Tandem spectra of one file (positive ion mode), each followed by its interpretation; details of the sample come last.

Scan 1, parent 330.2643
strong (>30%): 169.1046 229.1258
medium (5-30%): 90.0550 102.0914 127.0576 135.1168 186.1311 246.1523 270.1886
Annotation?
Tentative composition C18H36NO4+. Much of the strong signal is not assigned to this ion. It comes off at 10.5 min.

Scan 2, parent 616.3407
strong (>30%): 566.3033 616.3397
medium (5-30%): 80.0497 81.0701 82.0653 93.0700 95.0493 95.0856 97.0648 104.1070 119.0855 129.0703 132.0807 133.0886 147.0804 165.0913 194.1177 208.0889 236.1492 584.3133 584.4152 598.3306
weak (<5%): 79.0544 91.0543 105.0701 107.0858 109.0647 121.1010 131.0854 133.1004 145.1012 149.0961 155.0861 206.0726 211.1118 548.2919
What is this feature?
Formula candidates: C34H51NO7P+ (95% of fragment height); C35H51ClNO6+ (95% of fragment height). The first would be C34H50NO7P as [M+H]+. If C34H51NO7P+: fragments: 598.3306 C34H49NO6P+, 584.3133 C33H47NO6P+, 566.3033 C33H45NO5P+, 548.2919 C33H43NO4P+, 211.1118 C15H15O+, 194.1177 C11H16NO2+, 165.0913 C10H13O2+, 155.0861 C12H11+, 149.0961 C10H13O+, 147.0804 C10H11O+, 145.1012 C11H13+, 133.1004 C10H13+, 132.0807 C9H10N+, 131.0854 C10H11+, 129.0703 C10H9+, 121.1010 C9H13+, 119.0855 C9H11+, 109.0647 C7H9O+, 107.0858 C8H11+, 105.0701 C8H9+, 104.1070 C5H14NO+, 97.0648 C6H9O+, 95.0856 C7H11+, 95.0493 C6H7O+, 93.0700 C7H9+, 91.0543 C7H7+, 82.0653 C5H8N+, 81.0701 C6H9+, 80.0497 C5H6N+, 79.0544 C6H7+. Neutral losses: H2O to 598.3306, CH4O to 584.3133. It comes off at 10.5 min.

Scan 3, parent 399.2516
strong (>30%): 81.0701 [C6H9+] 83.0857 [C6H11+] 95.0857 [C7H11+] 101.0961 [C6H13O+ (piece *CCOCCCC)] 107.0855 [C8H11+] 109.1012 [C8H13+] 199.0729 [C6H16O5P+] 299.1623 [C12H28O6P+ (piece *OP(=O)(OCCOCCCC)OCCOCCCC)] 399.2546 [C18H40O7P+ precursor]
medium (5-30%): 85.0649 [C5H9O+] 91.0542 [C7H7+] 93.0698 [C7H9+] 95.0492 [C6H7O+] 97.0649 [C6H9O+] 98.9844 [H4O4P+] 105.0699 [C8H9+] 109.0649 [C7H9O+] 119.0856 [C9H11+] 121.1012 [C9H13+] 123.0804 [C8H11O+] 131.0854 [C10H11+] 133.1012 [C10H13+] 135.0804 [C9H11O+] 135.1169 [C10H15+] 143.0104 [C2H8O5P+] 145.1011 [C11H13+] 147.0805 [C10H11O+] 147.1169 [C11H15+] 149.0961 [C10H13O+] 159.1169 [C12H15+] 163.1118 [C11H15O+] 173.0962 [C12H13O+] 173.1326 [C13H17+] 175.1115 [C12H15O+] 189.1276 [C13H17O+] 339.1957
Best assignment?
[M+H]+ of C18H39O7P, probably Tri(butoxyethyl)phosphate, CCCCOCCOP(=O)(OCCOCCCC)OCCOCCCC. Likely class: Organic phosphoric acids and derivatives. This scan alone may not settle the call. (p = 0.88). It comes off at 10.5 min.
Candidates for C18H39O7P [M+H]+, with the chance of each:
- Tri(butoxyethyl)phosphate, CCCCOCCOP(=O)(OCCOCCCC)OCCOCCCC: 88%
- none of these: 12%

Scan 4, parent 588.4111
strong (>30%): 82.0653 [C5H8N+] 97.0649 [C6H9O+] 210.0859 570.3184 588.4130 [C31H58NO9+ precursor]
medium (5-30%): 80.0497 [C5H6N+] 93.0699 [C7H9+] 94.0653 [C6H8N+] 95.0856 [C7H11+] 104.1071 [C5H14NO+] 129.0700 [C10H9+] 132.0809 [C9H10N+] 133.0884 144.1019 [C7H14NO2+] 149.0962 [C10H13O+] 155.0853 [C12H11+] 167.1071 [C10H15O2+] 194.1177 [C11H16NO2+] 208.0890 209.1173 [C12H17O3+] 236.1494 [C10H22NO5+] 324.1550 327.1962 332.1703 [C15H26NO7+] 350.1818 [C15H28NO8+] 378.2115 [C17H32NO8+] 440.2788 446.3474 [C24H48NO6+] 474.3781 [C26H52NO6+] 552.3045
weak (<5%): 91.0542 [C7H7+] 105.0700 [C8H9+] 107.0855 [C8H11+] 145.1012 [C11H13+] 191.1068 [C12H15O2+] 428.3371 [C24H46NO5+]
What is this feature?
Tentative composition C31H58NO9+. (p = 0.84). It comes off at 10.6 min.

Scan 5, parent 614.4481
strong (>30%): 227.2008 [C14H27O2+]
medium (5-30%): 89.0599 [C4H9O2+] 95.0855 [C7H11+] 133.0859 [C6H13O3+]
weak (<5%): 81.0701 [C6H9+] 109.1013 [C8H13+] 133.1013 [C10H13+]
Annotation?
Tentatively CCCCCCCCCCCC(=O)OCCOCCOCCOCCOCCOCCOCCOCCOCCO or a related isomer (C30H60O11, [M+NH4]+). (p = 0.51). It comes off at 10.6 min.
Candidates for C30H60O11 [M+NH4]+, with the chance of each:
- CCCCCCCCCCCC(=O)OCCOCCOCCOCCOCCOCCOCCOCCOCCO: 29%
- none of these: 71%

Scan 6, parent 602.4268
strong (>30%): 236.1495 [C10H22NO5+] 602.4264 [C32H60NO9+ precursor]
medium (5-30%): 144.1020 [C7H14NO2+] 346.1863 [C16H28NO7+] 364.1969 [C16H30NO8+] 456.3689 [C26H50NO5+] 474.3792 [C26H52NO6+] 584.4149 [C32H58NO8+ (H2O lost)]
weak (<5%): 81.0702 [C6H9+] 95.0856 [C7H11+] 104.1070 [C5H14NO+] 111.0442 [C6H7O2+] 162.1126 [C7H16NO3+]
Annotation?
Tentative composition C32H60NO9+. It comes off at 10.6 min.

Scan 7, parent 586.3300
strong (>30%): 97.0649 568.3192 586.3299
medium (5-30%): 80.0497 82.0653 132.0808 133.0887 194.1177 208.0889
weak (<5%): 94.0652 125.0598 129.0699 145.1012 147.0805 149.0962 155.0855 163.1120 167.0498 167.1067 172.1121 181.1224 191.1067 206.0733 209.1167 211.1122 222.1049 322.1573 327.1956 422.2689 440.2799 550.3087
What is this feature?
Formula candidates: C33H49NO6P+ (100% of fragment height). If C33H49NO6P+: fragments: 568.3192 C33H47NO5P+, 550.3087 C33H45NO4P+, 422.2689 C27H36NO3+, 327.1956 C21H27O3+, 322.1573 C17H25NO3P+, 211.1122 C15H15O+, 209.1167 C12H17O3+, 194.1177 C11H16NO2+, 191.1067 C12H15O2+, 181.1224 C11H17O2+, 172.1121 C12H14N+, 167.1067 C10H15O2+, 167.0498 C12H7O+, 163.1120 C11H15O+, 155.0855 C12H11+, 149.0962 C10H13O+, 147.0805 C10H11O+, 145.1012 C11H13+, 132.0808 C9H10N+, 129.0699 C10H9+, 125.0598 C7H9O2+, 97.0649 C6H9O+, 94.0652 C6H8N+, 82.0653 C5H8N+, 80.0497 C5H6N+. Neutral losses: H2O to 568.3192. It comes off at 10.6 min.

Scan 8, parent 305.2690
strong (>30%): 89.0598
medium (5-30%): 81.0701 [C6H9+] 85.1013 [C6H13+] 107.0703 [C4H11O3+] 121.1013 [C9H13+] 133.0860 151.0966 [C6H15O4+] 273.1850
weak (<5%): 91.0542 [C7H7+] 95.0856 [C7H11+] 97.1012 [C7H13+] 107.0856 [C8H11+] 119.0855 [C9H11+] 131.0856 145.1012 227.1797 245.1902
What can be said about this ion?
Tentatively 2-[2-(2-undecoxyethoxy)ethoxy]ethanol, CCCCCCCCCCCOCCOCCOCCO or a related isomer (C17H36O4, [M+H]+). Likely class: Organooxygen compounds. (p = 0.68). It comes off at 10.7 min.
Candidates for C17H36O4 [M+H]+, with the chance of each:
- 2-[2-(2-undecoxyethoxy)ethoxy]ethanol, CCCCCCCCCCCOCCOCCOCCO: 68%
- 2-[2-[2-(8-methyldecoxy)ethoxy]ethoxy]ethanol, CCC(C)CCCCCCCOCCOCCOCCO: 3%
- none of these: 29%

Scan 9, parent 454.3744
strong (>30%): 81.0701 [C6H9+] 89.0598 [C4H9O2+] 133.0861 [C6H13O3+] 283.1753 [C12H27O7+]
medium (5-30%): 79.0544 [C6H7+] 83.0858 [C6H11+] 85.1014 [C6H13+] 93.0700 [C7H9+] 95.0493 [C6H7O+] 95.0857 [C7H11+] 97.0650 [C6H9O+] 105.0699 [C8H9+] 107.0856 [C8H11+] 109.0649 [C7H9O+] 109.1013 [C8H13+] 119.0859 [C9H11+] 121.0649 [C8H9O+] 121.1011 [C9H13+] 123.0808 [C8H11O+] 123.1169 [C9H15+] 125.0962 [C8H13O+] 131.0854 [C10H11+] 133.1010 [C10H13+] 135.0805 [C9H11O+] 135.1170 [C10H15+] 137.0960 [C9H13O+] 145.1015 [C11H13+] 147.0804 [C10H11O+] 147.1165 [C11H15+] 149.0962 [C10H13O+] 155.1070 [C9H15O2+] 157.1010 [C12H13+] 159.1172 [C12H15+] 161.0966 [C11H13O+] 177.1122 [C8H17O4+] 437.3466 [C23H49O7+ (NH3 lost)]
Best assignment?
Ion C23H52NO7+, likely [M+NH4]+ of C23H48O7; structure open. This scan alone may not settle the call. (p = 0.92). It comes off at 10.7 min.
Candidates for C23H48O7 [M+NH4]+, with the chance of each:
- CCCCCCCCCCCOCCOCCOCCOCCOCCOCCO: 26%
- none of these: 74%

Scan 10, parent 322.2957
strong (>30%): 89.0598 151.0966 [C6H15O4+]
medium (5-30%): 85.1013 [C6H13+] 107.0703 [C4H11O3+] 133.0860 305.2696 [C17H37O4+ (NH3 lost)]
Which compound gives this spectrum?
Tentatively 2-[2-(2-undecoxyethoxy)ethoxy]ethanol, CCCCCCCCCCCOCCOCCOCCO or a related isomer (C17H36O4, [M+NH4]+). Likely class: Organooxygen compounds. (p = 0.69). It comes off at 10.7 min.
Candidates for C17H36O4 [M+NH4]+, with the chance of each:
- 2-[2-(2-undecoxyethoxy)ethoxy]ethanol, CCCCCCCCCCCOCCOCCOCCO: 69%
- 2-[2-[2-(9-methyldecoxy)ethoxy]ethoxy]ethanol, CC(C)CCCCCCCCOCCOCCOCCO: 7%
- none of these: 24%

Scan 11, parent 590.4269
strong (>30%): 89.0598 121.0649 [C8H9O+] 133.0860 291.2320 [C19H31O2+] 572.3316
medium (5-30%): 81.0701 [C6H9+] 82.0653 84.0810 85.1013 [C6H13+] 87.0442 [C4H7O2+] 91.0543 [C7H7+] 93.0700 [C7H9+] 95.0857 [C7H11+] 97.0649 [C6H9O+] 105.0697 [C8H9+] 107.0856 [C8H11+] 109.1011 [C8H13+] 119.0855 [C9H11+] 121.1010 [C9H13+] 131.0704 [C6H11O3+] 131.0856 [C10H11+] 135.0806 [C9H11O+] 147.0806 [C10H11O+] 149.0961 [C10H13O+] 163.1118 [C11H15O+] 165.0911 [C10H13O2+] 167.1069 [C10H15O2+] 177.1126 196.1336 [C11H18NO2+] 209.1169 [C12H17O3+] 212.1017 247.2058 [C17H27O+] 335.2579 447.2586 [C22H39O9+] 573.4008 [C31H57O9+ (NH3 lost)] 590.4260 [C31H60NO9+ precursor]
What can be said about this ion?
Tentatively CCCCCCCCCc1ccc(OCCOCCOCCOCCOCCOCCOCCOCCO)cc1 or a related isomer (C31H56O9, [M+NH4]+). Likely class: Phenol ethers. (p = 0.52). It comes off at 10.7 min.
Candidates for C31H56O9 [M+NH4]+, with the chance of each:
- CCCCCCCCCc1ccc(OCCOCCOCCOCCOCCOCCOCCOCCO)cc1: 30%
- CCCCCCC(C)(C)c1ccc(OCCOCCOCCOCCOCCOCCOCCOCCO)cc1: 20%
- none of these: 50%

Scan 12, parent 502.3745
strong (>30%): 89.0598 121.0648 [C8H9O+] 133.0860 165.0911 [C10H13O2+] 291.2319 359.2067 [C18H31O7+]
medium (5-30%): 85.1013 [C6H13+] 87.0442 [C4H7O2+] 93.0699 [C7H9+] 107.0855 [C8H11+] 135.0804 [C9H11O+] 147.0805 [C10H11O+] 149.0963 [C10H13O+] 163.1118 [C11H15O+] 177.1124 209.1173 [C12H17O3+] 247.2057 [C17H27O+] 335.2590 485.3475 [C27H49O7+ (NH3 lost)]
weak (<5%): 81.0700 [C6H9+] 95.0856 [C7H11+] 119.0857 [C9H11+] 271.1545 [C14H23O5+]
Which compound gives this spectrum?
Tentatively CCCCCCCCCc1ccc(OCCOCCOCCOCCOCCOCCO)cc1 or a related isomer (C27H48O7, [M+NH4]+). Likely class: Benzene and substituted derivatives. (p = 0.51). It comes off at 10.7 min.
Candidates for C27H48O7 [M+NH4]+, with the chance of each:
- CCCCCCC(C)(C)c1ccc(OCCOCCOCCOCCOCCOCCO)cc1: 21%
- CCCCCCCCCc1ccc(OCCOCCOCCOCCOCCOCCO)cc1: 14%
- none of these: 65%

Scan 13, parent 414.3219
strong (>30%): 89.0598 121.0648 [C8H9O+] 165.0911 [C10H13O2+] 271.1542 [C14H23O5+]
medium (5-30%): 85.1013 [C6H13+] 93.0700 [C7H9+] 133.0860 147.0805 [C10H11O+] 177.1122 209.1173 [C12H17O3+] 247.2058 291.2320 397.2952 [C23H41O5+ (NH3 lost)]
weak (<5%): 183.1019 [C10H15O3+]
What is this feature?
Ion C23H44NO5+, likely [M+NH4]+ of C23H40O5; structure open. (p = 1.00). It comes off at 10.7 min.
Candidates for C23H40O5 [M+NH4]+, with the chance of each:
- CCCCCCC(C)(C)c1ccc(OCCOCCOCCOCCO)cc1: 30%
- none of these: 70%

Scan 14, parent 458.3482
strong (>30%): 89.0598 121.0648 [C8H9O+] 133.0860 165.0911 [C10H13O2+] 315.1805 [C16H27O6+] 441.3213 [C25H45O6+ (NH3 lost)]
medium (5-30%): 81.0701 [C6H9+] 85.1013 [C6H13+] 93.0700 [C7H9+] 95.0491 [C6H7O+] 95.0857 [C7H11+] 107.0856 [C8H11+] 109.1013 [C8H13+] 119.0856 [C9H11+] 121.1011 [C9H13+] 135.0804 [C9H11O+] 147.0805 [C10H11O+] 149.0962 [C10H13O+] 163.1118 [C11H15O+] 177.1122 209.1173 [C12H17O3+] 227.1276 [C12H19O4+] 247.2059 [C17H27O+] 271.1530 [C14H23O5+] 291.2322
weak (<5%): 87.0442 [C4H7O2+] 91.0542 [C7H7+] 105.0700 [C8H9+] 109.0648 [C7H9O+] 145.1010 [C11H13+] 147.1167 [C11H15+]
Which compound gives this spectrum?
Tentatively CCCCCCCCCc1ccc(OCCOCCOCCOCCOCCO)cc1 or a related isomer (C25H44O6, [M+NH4]+). Likely class: Benzene and substituted derivatives. (p = 0.51). It comes off at 10.7 min.
Candidates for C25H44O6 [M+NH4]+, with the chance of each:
- CCCCCCC(C)(C)c1ccc(OCCOCCOCCOCCOCCO)cc1: 28%
- CCCCCCCCCc1ccc(OCCOCCOCCOCCOCCO)cc1: 14%
- none of these: 58%

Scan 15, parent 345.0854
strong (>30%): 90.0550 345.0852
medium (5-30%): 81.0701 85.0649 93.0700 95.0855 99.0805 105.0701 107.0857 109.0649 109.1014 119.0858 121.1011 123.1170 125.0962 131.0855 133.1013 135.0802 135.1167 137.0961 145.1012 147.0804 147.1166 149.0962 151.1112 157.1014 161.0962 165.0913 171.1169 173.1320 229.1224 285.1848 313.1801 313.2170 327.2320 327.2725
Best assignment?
By mass alone: 165.0913 C10H13O2+, 151.1112 C10H15O+, 149.0962 C10H13O+, 137.0961 C9H13O+, 135.1167 C10H15+, 135.0802 C9H11O+, 133.1013 C10H13+, 131.0855 C10H11+, 125.0962 C8H13O+, 123.1170 C9H15+, 121.1011 C9H13+, 119.0858 C9H11+, 109.1014 C8H13+, 109.0649 C7H9O+, 107.0857 C8H11+, 105.0701 C8H9+, 99.0805 C6H11O+, 95.0855 C7H11+, 93.0700 C7H9+, 90.0550 C3H8NO2+, 85.0649 C5H9O+, 81.0701 C6H9+. It comes off at 10.8 min.

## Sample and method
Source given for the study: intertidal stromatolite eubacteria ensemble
Instrument: Q Exactive
Study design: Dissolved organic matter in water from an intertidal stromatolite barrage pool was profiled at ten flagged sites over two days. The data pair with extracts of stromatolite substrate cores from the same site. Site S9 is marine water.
Material: pool water (dissolved organic matter)
Site: S9
Setting: marine water
Method: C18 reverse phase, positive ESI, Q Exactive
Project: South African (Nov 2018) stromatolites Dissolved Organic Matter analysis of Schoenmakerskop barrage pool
